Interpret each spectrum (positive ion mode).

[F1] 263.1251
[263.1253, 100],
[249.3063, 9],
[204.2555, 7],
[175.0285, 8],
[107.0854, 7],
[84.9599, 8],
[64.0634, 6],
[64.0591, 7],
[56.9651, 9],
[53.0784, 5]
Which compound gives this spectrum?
Best ion formula, uncertain: C13H20NaO4+. This ion alone may not settle the call. Elutes at 174 s.

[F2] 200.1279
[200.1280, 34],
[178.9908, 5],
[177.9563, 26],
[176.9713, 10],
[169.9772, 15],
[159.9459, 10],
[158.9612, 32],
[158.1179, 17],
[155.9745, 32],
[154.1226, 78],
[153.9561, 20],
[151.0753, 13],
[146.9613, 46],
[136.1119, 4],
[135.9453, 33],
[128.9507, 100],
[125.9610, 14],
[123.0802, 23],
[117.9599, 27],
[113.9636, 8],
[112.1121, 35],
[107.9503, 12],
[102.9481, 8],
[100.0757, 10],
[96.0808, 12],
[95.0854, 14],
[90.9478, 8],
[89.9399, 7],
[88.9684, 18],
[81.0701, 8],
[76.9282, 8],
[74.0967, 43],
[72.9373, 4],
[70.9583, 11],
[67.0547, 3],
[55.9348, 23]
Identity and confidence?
Composition C10H18NO3+; not identified further. A better scan would help confirm this. Much of the strong signal is not assigned to this ion. Elutes at 203 s.

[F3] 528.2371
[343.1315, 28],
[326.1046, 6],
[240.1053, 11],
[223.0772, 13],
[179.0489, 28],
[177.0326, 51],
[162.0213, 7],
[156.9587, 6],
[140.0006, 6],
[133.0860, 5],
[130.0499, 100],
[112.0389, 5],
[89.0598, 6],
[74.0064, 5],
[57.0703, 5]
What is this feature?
[M+H]+ of C24H37N3O8S; a weak lead is CC(C)(C)c1cc(C(C)(C)C)c(SCC(NC(=O)CCC(N)C(=O)O)C(=O)NCC(=O)O)c(O)c1O or something close to it. Elutes at 277 s.
Peak assignments: 343.1315 C15H23N2O5S+; 326.1046 C15H20NO5S+; 240.1053 C12H18NO2S+; 223.0772 C10H13N3OS+•; 140.0006 C2H6NO4S+; 133.0860 C6H13O3+; 130.0499 C5H8NO3+; 112.0389 C5H6NO2+; 89.0598 C4H9O2+; 74.0064 C2H4NS+; 57.0703 C4H9+

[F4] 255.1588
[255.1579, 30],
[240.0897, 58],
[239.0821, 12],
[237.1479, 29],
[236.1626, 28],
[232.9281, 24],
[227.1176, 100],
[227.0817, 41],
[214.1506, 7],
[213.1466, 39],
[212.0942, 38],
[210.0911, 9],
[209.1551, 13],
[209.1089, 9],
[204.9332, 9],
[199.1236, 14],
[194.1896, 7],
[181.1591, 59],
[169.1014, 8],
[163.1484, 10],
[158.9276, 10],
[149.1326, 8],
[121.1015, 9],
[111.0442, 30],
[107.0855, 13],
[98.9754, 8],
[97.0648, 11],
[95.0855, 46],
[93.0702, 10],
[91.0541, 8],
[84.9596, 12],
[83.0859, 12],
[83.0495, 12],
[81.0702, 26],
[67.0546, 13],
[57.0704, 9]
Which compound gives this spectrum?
Best ion formula, uncertain: C14H23O4+. Elutes at 259 s.

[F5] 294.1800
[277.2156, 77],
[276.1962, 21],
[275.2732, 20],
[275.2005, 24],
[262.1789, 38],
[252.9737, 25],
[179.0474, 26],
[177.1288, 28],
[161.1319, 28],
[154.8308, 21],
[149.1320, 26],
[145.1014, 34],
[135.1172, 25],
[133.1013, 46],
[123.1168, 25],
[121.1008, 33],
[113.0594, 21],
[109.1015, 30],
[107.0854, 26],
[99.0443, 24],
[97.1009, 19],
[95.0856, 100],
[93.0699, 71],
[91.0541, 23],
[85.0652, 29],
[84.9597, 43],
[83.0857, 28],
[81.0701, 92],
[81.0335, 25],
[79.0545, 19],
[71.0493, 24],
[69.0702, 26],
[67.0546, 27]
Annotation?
Fragments with one fitting formula: 161.1319 C12H17+, 149.1320 C11H17+, 145.1014 C11H13+, 135.1172 C10H15+, 133.1013 C10H13+, 123.1168 C9H15+, 121.1008 C9H13+, 113.0594 C6H9O2+, 109.1015 C8H13+, 107.0854 C8H11+, 99.0443 C5H7O2+, 97.1009 C7H13+, 95.0856 C7H11+, 93.0699 C7H9+, 91.0541 C7H7+, 85.0652 C5H9O+, 83.0857 C6H11+, 81.0701 C6H9+, 81.0335 C5H5O+, 79.0545 C6H7+, 71.0493 C4H7O+, 69.0702 C5H9+, 67.0546 C5H7+. No formula scored well. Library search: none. Elutes at 276 s.

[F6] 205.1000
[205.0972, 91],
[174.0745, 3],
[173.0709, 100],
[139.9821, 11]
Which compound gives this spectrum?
Likely formula C11H12N2O2 ([M+H]+, ion C11H13N2O2+). Elutes at 140 s.
Peak assignments: 205.0972 C11H13N2O2+ (precursor); 173.0709 C10H9N2O+ loss of CH4O

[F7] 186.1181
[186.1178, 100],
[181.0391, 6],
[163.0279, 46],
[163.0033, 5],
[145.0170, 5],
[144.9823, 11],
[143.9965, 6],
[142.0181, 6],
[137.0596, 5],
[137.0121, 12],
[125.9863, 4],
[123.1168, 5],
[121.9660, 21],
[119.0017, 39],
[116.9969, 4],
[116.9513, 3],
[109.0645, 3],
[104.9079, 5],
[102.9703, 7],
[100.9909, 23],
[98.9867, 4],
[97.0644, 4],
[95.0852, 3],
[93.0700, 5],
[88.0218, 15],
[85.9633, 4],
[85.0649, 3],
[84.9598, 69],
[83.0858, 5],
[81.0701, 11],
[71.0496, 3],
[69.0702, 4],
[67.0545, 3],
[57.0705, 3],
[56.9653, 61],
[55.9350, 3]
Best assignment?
Fragments with one fitting formula: 123.1168 C9H15+. No formula scored well. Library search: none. Elutes at 182 s.

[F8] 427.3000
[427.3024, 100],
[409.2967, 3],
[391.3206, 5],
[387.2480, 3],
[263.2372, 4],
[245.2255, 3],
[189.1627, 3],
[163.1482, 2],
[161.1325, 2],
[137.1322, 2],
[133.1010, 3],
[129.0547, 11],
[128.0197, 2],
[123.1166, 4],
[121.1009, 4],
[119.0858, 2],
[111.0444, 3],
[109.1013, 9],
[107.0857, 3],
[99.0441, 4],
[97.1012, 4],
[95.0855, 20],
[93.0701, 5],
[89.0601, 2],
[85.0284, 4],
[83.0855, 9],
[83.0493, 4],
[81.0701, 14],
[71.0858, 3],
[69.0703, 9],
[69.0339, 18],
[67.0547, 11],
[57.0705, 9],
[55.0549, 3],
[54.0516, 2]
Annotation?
Fragments with one fitting formula: 163.1482 C12H19+, 161.1325 C12H17+, 137.1322 C10H17+, 133.1010 C10H13+, 129.0547 C6H9O3+, 123.1166 C9H15+, 121.1009 C9H13+, 119.0858 C9H11+, 111.0444 C6H7O2+, 109.1013 C8H13+, 107.0857 C8H11+, 99.0441 C5H7O2+, 97.1012 C7H13+, 95.0855 C7H11+, 93.0701 C7H9+, 89.0601 C4H9O2+, 85.0284 C4H5O2+, 83.0855 C6H11+, 83.0493 C5H7O+, 81.0701 C6H9+, 71.0858 C5H11+, 69.0703 C5H9+, 69.0339 C4H5O+, 67.0547 C5H7+, 57.0705 C4H9+, 55.0549 C4H7+. No formula scored well. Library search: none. Elutes at 435 s.

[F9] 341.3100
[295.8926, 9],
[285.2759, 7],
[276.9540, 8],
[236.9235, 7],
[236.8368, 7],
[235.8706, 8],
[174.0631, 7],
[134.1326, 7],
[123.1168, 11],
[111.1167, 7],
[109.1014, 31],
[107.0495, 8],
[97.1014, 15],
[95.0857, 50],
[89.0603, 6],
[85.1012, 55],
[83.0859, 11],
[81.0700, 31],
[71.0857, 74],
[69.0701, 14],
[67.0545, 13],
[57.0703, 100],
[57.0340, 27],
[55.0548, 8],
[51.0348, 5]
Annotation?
Fragments with one fitting formula: 123.1168 C9H15+, 111.1167 C8H15+, 109.1014 C8H13+, 107.0495 C7H7O+, 97.1014 C7H13+, 95.0857 C7H11+, 89.0603 C4H9O2+, 85.1012 C6H13+, 83.0859 C6H11+, 81.0700 C6H9+, 71.0857 C5H11+, 69.0701 C5H9+, 67.0545 C5H7+, 57.0703 C4H9+, 57.0340 C3H5O+, 55.0548 C4H7+. No formula scored well. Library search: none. Elutes at 403 s.

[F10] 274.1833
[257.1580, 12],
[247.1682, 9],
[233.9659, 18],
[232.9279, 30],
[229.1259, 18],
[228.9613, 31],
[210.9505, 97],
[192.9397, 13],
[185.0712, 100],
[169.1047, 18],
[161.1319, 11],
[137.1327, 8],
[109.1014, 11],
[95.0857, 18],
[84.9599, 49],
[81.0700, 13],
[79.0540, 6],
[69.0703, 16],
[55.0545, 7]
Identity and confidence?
Composition C14H28NO2S+; not identified further. A better scan would help confirm this. Much of the strong signal is not assigned to this ion. Elutes at 269 s.

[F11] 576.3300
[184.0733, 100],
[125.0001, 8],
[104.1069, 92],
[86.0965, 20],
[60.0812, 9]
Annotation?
Likely formula C28H50NO9P ([M+H]+, ion C28H51NO9P+). Elutes at 295 s.
Peak assignments: 184.0733 C5H15NO4P+; 125.0001 C2H6O4P+; 104.1069 C5H14NO+; 86.0965 C5H12N+; 60.0812 C3H10N+

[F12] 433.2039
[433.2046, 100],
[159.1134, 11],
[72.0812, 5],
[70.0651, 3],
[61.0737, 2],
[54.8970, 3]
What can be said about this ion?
Fragments with one fitting formula: 159.1134 C7H15N2O2+, 72.0812 C4H10N+, 70.0651 C4H8N+. Ranked ion formulas (unconfirmed): C16H29N6O8+ (70% of fragment height). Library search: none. Elutes at 147 s.

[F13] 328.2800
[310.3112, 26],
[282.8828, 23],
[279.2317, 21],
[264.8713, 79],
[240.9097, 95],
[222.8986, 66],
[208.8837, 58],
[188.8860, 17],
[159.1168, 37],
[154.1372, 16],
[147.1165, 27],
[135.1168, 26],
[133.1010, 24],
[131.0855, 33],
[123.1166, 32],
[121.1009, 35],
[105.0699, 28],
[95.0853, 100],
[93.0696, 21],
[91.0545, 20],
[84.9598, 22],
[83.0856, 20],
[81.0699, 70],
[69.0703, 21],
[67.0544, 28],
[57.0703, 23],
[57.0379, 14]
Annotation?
Fragments with one fitting formula: 123.1166 C9H15+, 121.1009 C9H13+, 105.0699 C8H9+, 95.0853 C7H11+, 93.0696 C7H9+, 91.0545 C7H7+, 83.0856 C6H11+, 81.0699 C6H9+, 69.0703 C5H9+, 67.0544 C5H7+, 57.0703 C4H9+. No formula scored well. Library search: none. Elutes at 392 s.

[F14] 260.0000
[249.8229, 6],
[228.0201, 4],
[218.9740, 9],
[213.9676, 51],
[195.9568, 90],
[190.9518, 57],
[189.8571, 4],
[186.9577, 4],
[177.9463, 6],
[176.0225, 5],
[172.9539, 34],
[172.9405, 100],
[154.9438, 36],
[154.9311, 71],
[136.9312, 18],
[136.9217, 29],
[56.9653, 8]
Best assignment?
Likely inorganic or metal-containing ion. Elutes at 149 s.

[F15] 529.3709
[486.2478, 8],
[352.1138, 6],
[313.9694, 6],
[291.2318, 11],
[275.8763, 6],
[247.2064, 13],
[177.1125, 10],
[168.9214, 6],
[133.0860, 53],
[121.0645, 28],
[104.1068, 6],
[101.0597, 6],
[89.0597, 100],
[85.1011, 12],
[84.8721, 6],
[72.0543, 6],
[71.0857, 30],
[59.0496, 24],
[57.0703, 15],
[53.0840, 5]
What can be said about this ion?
[M+H]+ of C29H52O8; a weak lead is CCCCCCCCCc1ccc(OCCOCCOCCOCCOCCOCCOCCO)cc1 or something close to it. Likely class: Phenol ethers. Elutes at 416 s.
Possible structures for C29H52O8 [M+H]+ (probability): CCCCCCCCCc1ccc(OCCOCCOCCOCCOCCOCCOCCO)cc1, p=0.43; CCCCCCC(C)(C)c1ccc(OCCOCCOCCOCCOCCOCCOCCO)cc1, p=0.05; CCCCCCCCCc1ccccc1OCCOCCOCCOCCOCCOCCOCCO, p=0.03; something else, p=0.49
Peak assignments: 291.2318 C19H31O2+; 247.2064 C17H27O+; 121.0645 C8H9O+; 101.0597 C5H9O2+; 85.1011 C6H13+; 71.0857 C5H11+; 59.0496 C3H7O+; 57.0703 C4H9+

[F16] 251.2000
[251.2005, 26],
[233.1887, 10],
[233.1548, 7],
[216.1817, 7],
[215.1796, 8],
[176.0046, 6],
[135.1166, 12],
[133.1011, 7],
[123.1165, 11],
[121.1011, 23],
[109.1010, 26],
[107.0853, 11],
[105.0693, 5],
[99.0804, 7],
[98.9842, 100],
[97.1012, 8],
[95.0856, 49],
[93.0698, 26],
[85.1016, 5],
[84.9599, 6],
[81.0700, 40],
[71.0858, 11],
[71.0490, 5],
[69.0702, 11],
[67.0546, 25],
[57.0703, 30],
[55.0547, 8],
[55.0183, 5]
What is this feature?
Likely formula C16H26O2 ([M+H]+, ion C16H27O2+). Elutes at 370 s.
Possible structures for C16H26O2 [M+H]+ (probability): Sclareolide, CC1(C)CCCC2(C)C1CCC1(C)OC(=O)CC12, p=0.23; 1-oxacycloheptadec-13-yn-2-one, O=C1CCCCCCCCCCC#CCCCO1, p=0.12; something else, p=0.65
Peak assignments: 251.2005 C16H27O2+ (precursor); 215.1796 C16H23+ loss of 2 H2O; 135.1166 C10H15+; 133.1011 C10H13+; 123.1165 C9H15+; 121.1011 C9H13+; 109.1010 C8H13+; 107.0853 C8H11+; 105.0693 C8H9+; 99.0804 C6H11O+; 97.1012 C7H13+; 95.0856 C7H11+; 93.0698 C7H9+; 85.1016 C6H13+; 81.0700 C6H9+; 71.0858 C5H11+; 71.0490 C4H7O+; 69.0702 C5H9+; 67.0546 C5H7+; 57.0703 C4H9+; 55.0547 C4H7+; 55.0183 C3H3O+

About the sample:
Source: Mus musculus
Acquired on: Q Exactive
Extract: methanol-water (4:1)
Treatment: sleep deprivation
Strain: C57BL/6N
Method: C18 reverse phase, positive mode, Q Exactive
Material: serum
Project: ONR Primary - plasma
